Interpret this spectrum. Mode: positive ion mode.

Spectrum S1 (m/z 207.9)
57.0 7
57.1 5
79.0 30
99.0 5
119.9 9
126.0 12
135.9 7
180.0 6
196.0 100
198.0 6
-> Likely inorganic or metal-containing ion. Estimated probability 0.80. Retention 1869 s.

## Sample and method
Species: Brachypodium distachyon
Mass spectrometer: TripleTOF 6600
Study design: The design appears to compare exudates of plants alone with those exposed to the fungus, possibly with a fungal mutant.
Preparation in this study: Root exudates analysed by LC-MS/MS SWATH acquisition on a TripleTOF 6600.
Material: root exudate
Method: LC-MS/MS SWATH, TripleTOF 6600
Study: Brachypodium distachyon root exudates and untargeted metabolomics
